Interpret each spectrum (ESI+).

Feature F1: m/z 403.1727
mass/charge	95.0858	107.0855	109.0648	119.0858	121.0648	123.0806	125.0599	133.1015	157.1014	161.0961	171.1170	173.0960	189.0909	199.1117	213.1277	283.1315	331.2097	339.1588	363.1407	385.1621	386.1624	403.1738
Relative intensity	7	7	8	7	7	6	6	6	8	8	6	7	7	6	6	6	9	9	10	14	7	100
Low-mass fragments fit 171.1170 C13H15+, 157.1014 C12H13+, 133.1015 C10H13+, 119.0858 C9H11+, 107.0855 C8H11+, 95.0858 C7H11+. Observed at 378 s.

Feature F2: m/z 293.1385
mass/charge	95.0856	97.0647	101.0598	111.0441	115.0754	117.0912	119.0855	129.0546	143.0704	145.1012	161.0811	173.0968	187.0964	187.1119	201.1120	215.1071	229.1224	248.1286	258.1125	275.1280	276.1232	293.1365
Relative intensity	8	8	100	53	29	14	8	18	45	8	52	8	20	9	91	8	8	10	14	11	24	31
Low-mass fragments fit 145.1012 C11H13+, 119.0855 C9H11+, 95.0856 C7H11+. Observed at 377 s.

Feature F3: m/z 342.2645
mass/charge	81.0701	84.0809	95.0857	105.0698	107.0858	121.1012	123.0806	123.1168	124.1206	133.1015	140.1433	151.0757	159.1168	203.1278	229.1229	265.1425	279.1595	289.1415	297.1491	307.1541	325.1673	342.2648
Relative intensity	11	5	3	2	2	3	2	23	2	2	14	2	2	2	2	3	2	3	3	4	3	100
Low-mass fragments fit 140.1433 C9H18N+, 133.1015 C10H13+, 123.1168 C9H15+, 121.1012 C9H13+, 107.0858 C8H11+, 105.0698 C8H9+, 95.0857 C7H11+, 84.0809 C5H10N+, 81.0701 C6H9+. Commonly read as 84.0809 (lysine or pipecolate immonium), though other structures fit. Observed at 379 s.

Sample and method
Source given for the study: environmental samples
Instrument: Q Exactive
Preparation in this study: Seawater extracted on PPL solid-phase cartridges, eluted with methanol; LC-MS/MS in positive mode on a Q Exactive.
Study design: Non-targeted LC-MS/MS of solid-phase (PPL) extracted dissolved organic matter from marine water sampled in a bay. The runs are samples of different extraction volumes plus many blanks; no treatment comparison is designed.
Method: positive mode
Material: seawater dissolved organic matter
Extract: PPL solid-phase extraction
Dataset: Marine DOM Hawaii K-Bay Survey
Repository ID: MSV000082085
